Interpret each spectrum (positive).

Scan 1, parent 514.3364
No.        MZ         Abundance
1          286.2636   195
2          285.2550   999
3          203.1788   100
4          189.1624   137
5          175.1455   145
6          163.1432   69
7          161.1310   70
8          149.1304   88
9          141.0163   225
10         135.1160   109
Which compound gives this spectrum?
Tentatively Pregnanediol glucuronide, CC(O)C1CCC2C3CCC4CC(OC5OC(C(=O)O)C(O)C(O)C5O)CCC4(C)C3CCC12C or a related isomer (C27H44O8, [M+NH4]+). Class: Steroids and steroid derivatives. Estimated probability 0.56. tR 5.6 min.
Assigned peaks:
  286.2636: C21H34+•
  285.2550: C21H33+
  203.1788: C15H23+
  189.1624: C14H21+
  161.1310: C12H17+
  149.1304: C11H17+
  141.0163: C6H5O4+
  135.1160: C10H15+
Ranked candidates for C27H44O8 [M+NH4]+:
  Pregnanediol glucuronide, CC(O)C1CCC2C3CCC4CC(OC5OC(C(=O)O)C(O)C(O)C5O)CCC4(C)C3CCC12C 0.56
  CC(O)C1CCC2C3CCC4CC(OC5C(O)OC(C(=O)O)C(O)C5O)CCC4(C)C3CCC12C 0.04
  CC1CC2CC(OC3OC(C(=O)O)C(O)C(O)C3O)CCC2(C)C2CCC3(C)C(CCC3(C)O)C12 0.03
  CC(OC1OC(C(=O)O)C(O)C(O)C1O)C1CCC2C3CCC4CC(O)CCC4(C)C3CCC12C (in silico) 0.03
  none of these 0.34

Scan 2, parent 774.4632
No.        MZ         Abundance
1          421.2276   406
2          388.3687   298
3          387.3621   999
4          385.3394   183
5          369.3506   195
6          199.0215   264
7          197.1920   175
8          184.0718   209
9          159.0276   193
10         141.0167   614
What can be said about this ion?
Unassigned. tR 5.6 min.

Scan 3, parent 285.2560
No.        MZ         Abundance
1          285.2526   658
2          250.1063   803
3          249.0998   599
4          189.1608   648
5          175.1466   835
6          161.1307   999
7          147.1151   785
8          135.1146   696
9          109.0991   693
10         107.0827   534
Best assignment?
By mass alone: 161.1307 C12H17+, 147.1151 C11H15+. tR 5.6 min.

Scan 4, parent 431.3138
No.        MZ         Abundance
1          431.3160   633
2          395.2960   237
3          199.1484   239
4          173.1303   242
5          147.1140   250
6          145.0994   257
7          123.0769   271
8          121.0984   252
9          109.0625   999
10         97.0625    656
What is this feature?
By mass alone: 173.1303 C13H17+, 145.0994 C11H13+. tR 6.0 min.

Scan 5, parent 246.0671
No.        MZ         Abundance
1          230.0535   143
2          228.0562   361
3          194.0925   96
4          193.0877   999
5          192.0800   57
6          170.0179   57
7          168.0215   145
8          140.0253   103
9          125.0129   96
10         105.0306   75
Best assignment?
Ranked ion formulas (unconfirmed): C14H13ClNO+ (score 0.62, explains 39%). Top candidate: [M+H]+ of C14H12ClNO. If C14H13ClNO+: assigned ions: 228.0562 C14H11ClN+, 192.0800 C14H10N+, 140.0253 C7H7ClN+. Mass differences fit H2O to 228.0562. tR 6.1 min.

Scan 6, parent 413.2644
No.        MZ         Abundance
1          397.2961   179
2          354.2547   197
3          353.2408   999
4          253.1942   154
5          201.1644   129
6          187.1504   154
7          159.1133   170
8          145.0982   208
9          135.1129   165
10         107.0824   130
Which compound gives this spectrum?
Tentative composition C24H38NaO4+. Estimated probability 0.65. tR 6.1 min.
Assigned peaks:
  354.2547: C24H34O2+•
  353.2408: C22H34NaO2+ (C2H4O2 lost)
  253.1942: C19H25+

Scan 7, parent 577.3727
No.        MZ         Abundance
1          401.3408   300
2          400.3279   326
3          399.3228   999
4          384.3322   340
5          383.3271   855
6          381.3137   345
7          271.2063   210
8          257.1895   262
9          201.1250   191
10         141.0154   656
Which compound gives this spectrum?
Tentative composition C33H53O8+. tR 6.0 min.

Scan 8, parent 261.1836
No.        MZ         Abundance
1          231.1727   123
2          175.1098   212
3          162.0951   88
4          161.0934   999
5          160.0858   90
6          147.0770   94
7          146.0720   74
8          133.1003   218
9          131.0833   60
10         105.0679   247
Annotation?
Tentative composition C17H25O2+. This ion alone may not settle the call. Some main peaks are unassigned, so the spectrum may be mixed. tR 5.9 min.

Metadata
Source given for the study: animalia
Acquired on: maXis
Preparation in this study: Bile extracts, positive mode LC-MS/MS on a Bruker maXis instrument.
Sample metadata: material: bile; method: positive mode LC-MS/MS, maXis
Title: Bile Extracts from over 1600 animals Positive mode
